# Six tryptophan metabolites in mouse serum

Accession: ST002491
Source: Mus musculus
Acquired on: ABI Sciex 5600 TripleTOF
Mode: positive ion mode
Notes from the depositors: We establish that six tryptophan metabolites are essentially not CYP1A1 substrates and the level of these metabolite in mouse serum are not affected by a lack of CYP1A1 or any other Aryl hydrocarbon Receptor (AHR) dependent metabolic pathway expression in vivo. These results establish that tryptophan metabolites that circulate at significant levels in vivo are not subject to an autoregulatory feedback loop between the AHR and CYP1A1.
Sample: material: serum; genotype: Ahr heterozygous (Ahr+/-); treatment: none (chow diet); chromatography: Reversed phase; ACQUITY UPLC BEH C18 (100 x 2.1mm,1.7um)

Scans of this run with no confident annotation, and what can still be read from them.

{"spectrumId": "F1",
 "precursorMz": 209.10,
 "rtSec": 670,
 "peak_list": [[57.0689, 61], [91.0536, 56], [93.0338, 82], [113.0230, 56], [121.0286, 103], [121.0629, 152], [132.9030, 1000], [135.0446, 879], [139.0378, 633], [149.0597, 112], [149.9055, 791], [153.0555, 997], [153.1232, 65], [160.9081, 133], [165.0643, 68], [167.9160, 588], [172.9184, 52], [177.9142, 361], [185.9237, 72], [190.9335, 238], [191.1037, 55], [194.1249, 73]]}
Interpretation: Reads as inorganic or metal-containing ion. This scan alone may not settle the call. (p = 0.78)

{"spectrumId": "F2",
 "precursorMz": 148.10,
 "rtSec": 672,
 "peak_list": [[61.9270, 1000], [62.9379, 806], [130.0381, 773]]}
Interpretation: Reads as inorganic or metal-containing ion. This scan alone may not settle the call. (p = 0.78) The spectrum may be mixed.

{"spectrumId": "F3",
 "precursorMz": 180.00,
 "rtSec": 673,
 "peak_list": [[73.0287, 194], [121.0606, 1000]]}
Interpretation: Reads as inorganic or metal-containing ion. This scan alone may not settle the call. (p = 0.78)

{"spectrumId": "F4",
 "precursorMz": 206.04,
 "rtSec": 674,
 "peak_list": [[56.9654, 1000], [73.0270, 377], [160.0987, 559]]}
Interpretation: Reads as inorganic or metal-containing ion. This scan alone may not settle the call. (p = 0.78)

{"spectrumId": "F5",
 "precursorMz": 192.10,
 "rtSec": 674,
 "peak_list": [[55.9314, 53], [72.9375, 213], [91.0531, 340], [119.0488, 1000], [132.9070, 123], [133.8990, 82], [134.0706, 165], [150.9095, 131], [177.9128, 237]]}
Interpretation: Reads as inorganic or metal-containing ion. This scan alone may not settle the call. (p = 0.78)

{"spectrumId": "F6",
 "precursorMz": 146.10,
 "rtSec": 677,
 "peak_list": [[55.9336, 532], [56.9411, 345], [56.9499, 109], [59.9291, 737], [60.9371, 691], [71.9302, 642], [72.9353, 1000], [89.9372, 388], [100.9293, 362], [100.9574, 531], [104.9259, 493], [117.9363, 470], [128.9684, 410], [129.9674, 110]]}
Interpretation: Reads as inorganic or metal-containing ion. (p = 0.80)

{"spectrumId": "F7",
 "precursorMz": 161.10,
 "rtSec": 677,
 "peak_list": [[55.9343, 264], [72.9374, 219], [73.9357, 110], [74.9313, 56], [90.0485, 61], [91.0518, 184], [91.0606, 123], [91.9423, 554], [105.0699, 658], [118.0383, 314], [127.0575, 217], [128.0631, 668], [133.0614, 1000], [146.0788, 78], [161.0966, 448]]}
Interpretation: Reads as inorganic or metal-containing ion. This scan alone may not settle the call. (p = 0.78)

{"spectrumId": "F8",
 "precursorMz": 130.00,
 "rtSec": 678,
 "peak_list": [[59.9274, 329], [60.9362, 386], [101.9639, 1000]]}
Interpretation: Reads as inorganic or metal-containing ion. (p = 0.80)

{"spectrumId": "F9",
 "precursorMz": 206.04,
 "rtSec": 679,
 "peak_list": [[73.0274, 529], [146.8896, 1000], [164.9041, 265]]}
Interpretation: Reads as inorganic or metal-containing ion. (p = 0.80)

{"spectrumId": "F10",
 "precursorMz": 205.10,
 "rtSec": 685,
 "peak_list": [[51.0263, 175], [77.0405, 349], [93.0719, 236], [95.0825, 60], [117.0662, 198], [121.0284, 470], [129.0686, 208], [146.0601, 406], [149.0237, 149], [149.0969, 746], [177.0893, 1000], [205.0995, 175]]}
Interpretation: Reads as inorganic or metal-containing ion. This scan alone may not settle the call. (p = 0.78)

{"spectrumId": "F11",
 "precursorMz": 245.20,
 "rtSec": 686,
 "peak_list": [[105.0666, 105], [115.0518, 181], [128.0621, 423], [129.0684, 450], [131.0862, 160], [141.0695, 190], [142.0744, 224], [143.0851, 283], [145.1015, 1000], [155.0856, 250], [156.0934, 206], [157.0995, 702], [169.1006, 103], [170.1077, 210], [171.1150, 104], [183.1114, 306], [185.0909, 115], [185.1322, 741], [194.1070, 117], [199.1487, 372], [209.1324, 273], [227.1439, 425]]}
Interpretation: Reads as inorganic or metal-containing ion. This scan alone may not settle the call. (p = 0.78)

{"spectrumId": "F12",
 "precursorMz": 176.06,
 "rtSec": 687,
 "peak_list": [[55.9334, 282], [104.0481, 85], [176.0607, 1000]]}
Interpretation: Reads as inorganic or metal-containing ion. This scan alone may not settle the call. (p = 0.78)

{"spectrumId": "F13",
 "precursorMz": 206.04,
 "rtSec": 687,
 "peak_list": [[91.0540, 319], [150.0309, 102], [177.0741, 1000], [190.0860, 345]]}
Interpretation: Reads as inorganic or metal-containing ion. This scan alone may not settle the call. (p = 0.78)

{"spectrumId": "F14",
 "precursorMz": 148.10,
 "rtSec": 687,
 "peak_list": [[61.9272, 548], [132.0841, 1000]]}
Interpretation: Reads as inorganic or metal-containing ion. This scan alone may not settle the call. (p = 0.78)

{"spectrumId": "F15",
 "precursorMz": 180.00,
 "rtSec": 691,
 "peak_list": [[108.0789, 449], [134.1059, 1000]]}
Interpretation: Reads as inorganic or metal-containing ion. This scan alone may not settle the call. (p = 0.78)

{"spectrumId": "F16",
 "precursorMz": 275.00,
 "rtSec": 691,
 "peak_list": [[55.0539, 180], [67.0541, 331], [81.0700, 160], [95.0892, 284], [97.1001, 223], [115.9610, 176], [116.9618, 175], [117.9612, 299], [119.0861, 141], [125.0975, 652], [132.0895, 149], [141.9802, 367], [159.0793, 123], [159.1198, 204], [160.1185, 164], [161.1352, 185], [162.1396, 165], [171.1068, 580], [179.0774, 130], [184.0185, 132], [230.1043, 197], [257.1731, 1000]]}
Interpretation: Small ions: 67.0541 C5H7+, 55.0539 C4H7+. No formula scored well. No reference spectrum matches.

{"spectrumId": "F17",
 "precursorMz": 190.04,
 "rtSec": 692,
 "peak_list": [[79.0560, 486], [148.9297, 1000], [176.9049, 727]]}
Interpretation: Reads as inorganic or metal-containing ion. This scan alone may not settle the call. (p = 0.78)

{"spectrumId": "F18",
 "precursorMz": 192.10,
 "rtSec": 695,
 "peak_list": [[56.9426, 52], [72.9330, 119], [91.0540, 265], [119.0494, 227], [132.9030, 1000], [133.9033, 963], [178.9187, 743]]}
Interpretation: Reads as inorganic or metal-containing ion. (p = 0.80)

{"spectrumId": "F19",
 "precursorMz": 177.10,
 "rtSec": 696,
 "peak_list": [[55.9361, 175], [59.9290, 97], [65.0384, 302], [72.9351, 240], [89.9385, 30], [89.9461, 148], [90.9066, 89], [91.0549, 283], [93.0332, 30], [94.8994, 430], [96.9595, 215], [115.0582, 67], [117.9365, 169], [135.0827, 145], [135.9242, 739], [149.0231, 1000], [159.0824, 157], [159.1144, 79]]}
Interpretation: Reads as inorganic or metal-containing ion. This scan alone may not settle the call. (p = 0.78)

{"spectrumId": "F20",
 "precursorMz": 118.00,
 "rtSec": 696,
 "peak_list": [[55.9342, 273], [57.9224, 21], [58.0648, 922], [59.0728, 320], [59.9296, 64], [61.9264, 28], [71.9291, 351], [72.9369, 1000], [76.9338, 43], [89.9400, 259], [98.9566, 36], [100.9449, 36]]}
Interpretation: Reads as inorganic or metal-containing ion. (p = 0.80)

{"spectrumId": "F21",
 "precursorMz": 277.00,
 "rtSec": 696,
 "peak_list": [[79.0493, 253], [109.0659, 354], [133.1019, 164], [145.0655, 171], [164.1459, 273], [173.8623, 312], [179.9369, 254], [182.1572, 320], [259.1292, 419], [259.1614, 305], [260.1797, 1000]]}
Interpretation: Reads as inorganic or metal-containing ion. This scan alone may not settle the call. (p = 0.78)

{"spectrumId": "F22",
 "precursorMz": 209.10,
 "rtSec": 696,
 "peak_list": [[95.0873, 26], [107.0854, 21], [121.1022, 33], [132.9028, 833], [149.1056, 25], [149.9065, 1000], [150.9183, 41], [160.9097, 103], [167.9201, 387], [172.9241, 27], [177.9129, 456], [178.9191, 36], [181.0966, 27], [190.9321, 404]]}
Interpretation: Reads as inorganic or metal-containing ion. (p = 0.80)
